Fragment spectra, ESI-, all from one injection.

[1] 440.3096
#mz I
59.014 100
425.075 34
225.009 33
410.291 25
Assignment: Tentative composition C25H43O6-. What was isolated is the M+1 isotope of that ion. (p = 0.67) The spectrum may be mixed. Observed at 4.0 min. Collision energy 30.

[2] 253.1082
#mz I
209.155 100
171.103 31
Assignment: Tentative composition C13H17O5-. Another ion of the same compound would help confirm this. The spectrum may be mixed. Observed at 4.0 min. Collision energy 30.

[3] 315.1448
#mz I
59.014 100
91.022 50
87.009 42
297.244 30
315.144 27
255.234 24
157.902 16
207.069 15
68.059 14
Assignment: Tentative composition C15H23O7-. A better scan would help confirm this. Observed at 4.0 min. Collision energy 30.

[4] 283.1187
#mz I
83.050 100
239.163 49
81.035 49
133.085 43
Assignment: Tentative composition C14H19O6-. A better scan would help confirm this. (p = 0.80) The spectrum may be mixed. Observed at 4.0 min. Collision energy 30.
Assigned peaks: m/z 81.035 C5H5O-; m/z 83.050 C5H7O-

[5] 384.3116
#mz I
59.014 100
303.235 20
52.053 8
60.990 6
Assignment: Tentative composition C22H42NO4-. (p = 0.85). Observed at 4.0 min. Collision energy 30.
Ranked candidates for C22H43NO4 [M-H]-: 0.08 1,2-diacetylsphingosine, CCCCCCCCCCCCCCCC(O)C(COC(C)=O)NC(C)=O; 0.06 [(2R,3S)-2-acetamido-1-hydroxyoctadecan-3-yl] acetate, CCCCCCCCCCCCCCCC(OC(C)=O)C(CO)NC(C)=O; 0.86 other
Assigned peaks: m/z 59.014 C2H3O2-

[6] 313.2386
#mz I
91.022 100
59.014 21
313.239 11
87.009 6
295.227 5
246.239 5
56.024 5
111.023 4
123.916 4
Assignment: The ion is C18H33O4-. A better scan would help confirm this. Much of the strong signal is not assigned to this ion. The spectrum may be mixed. Observed at 4.0 min. Collision energy 30.

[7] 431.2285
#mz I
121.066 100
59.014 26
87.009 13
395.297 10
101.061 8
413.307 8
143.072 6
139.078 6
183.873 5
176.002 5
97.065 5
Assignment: The ion is C21H35O9-. A better scan would help confirm this. (p = 0.92) The spectrum may be mixed. Observed at 4.0 min. Collision energy 30.
Assigned peaks: m/z 59.014 C2H3O2-; m/z 87.009 C3H3O3-; m/z 97.065 C6H9O-; m/z 101.061 C5H9O2-; m/z 121.066 C8H9O-; m/z 143.072 C7H11O3-

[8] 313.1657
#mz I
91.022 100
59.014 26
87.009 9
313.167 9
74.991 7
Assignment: Tentative composition C16H25O6-. A better scan would help confirm this. Much of the strong signal is not assigned to this ion. The spectrum may be mixed. Observed at 4.0 min. Collision energy 30.

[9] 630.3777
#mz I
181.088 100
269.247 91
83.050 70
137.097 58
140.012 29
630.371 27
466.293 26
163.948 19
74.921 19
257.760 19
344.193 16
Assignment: No annotation. Observed at 4.0 min. Collision energy 30.

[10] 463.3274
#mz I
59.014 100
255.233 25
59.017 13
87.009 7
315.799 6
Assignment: Tentative composition C24H47O8-. (p = 0.63). Observed at 4.0 min. Collision energy 30.
Assigned peaks: m/z 59.014 C2H3O2-; m/z 87.009 C3H3O3-; m/z 255.233 C16H31O2-

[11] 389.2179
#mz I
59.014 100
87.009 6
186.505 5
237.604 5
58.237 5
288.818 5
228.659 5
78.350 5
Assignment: Tentative composition C19H33O8-. (p = 0.90) The spectrum may be mixed. Observed at 4.0 min. Collision energy 30.
Assigned peaks: m/z 59.014 C2H3O2-; m/z 87.009 C3H3O3-

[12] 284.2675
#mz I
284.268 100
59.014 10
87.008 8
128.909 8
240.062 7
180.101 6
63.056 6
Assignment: Tentative composition C18H35O2-. What was isolated is the M+1 isotope of that ion. Observed at 4.0 min. Collision energy 30.

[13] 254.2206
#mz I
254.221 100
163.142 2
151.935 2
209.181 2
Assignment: Tentative composition C16H29O2-. What was isolated is the M+1 isotope of that ion. Observed at 4.0 min. Collision energy 30.

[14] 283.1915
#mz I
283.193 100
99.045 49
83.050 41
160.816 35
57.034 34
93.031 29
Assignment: Tentative composition C16H27O4-. (p = 0.85) The spectrum may be mixed. Observed at 4.0 min. Collision energy 30.
Assigned peaks: m/z 57.034 C3H5O-; m/z 83.050 C5H7O-; m/z 99.045 C5H7O2- (C11H20O2 lost); m/z 283.193 precursor

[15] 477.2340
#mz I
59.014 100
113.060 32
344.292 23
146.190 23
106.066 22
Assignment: Tentative composition C22H37O11-. (p = 0.64) The spectrum may be mixed. Observed at 4.0 min. Collision energy 30.
Assigned peaks: m/z 59.014 C2H3O2-; m/z 113.060 C6H9O2-

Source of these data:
Source: Caenorhabditis elegans
Instrument: Thermo Orbitrap ID-X Tribrid
Run details: method: negative mode lipidomics, C18; time: day 1 adult; medium: NGM plates with OP50, 51 mM NaCl; material: whole worms (day 1 adults); genotype: osm-8(dr170) ptr-23(dr180) double mutant; chromatography: Reversed phase; Thermo Accucore Vanquish C18+ UHPLC (100 x 2.1mm, 1.5um)
Data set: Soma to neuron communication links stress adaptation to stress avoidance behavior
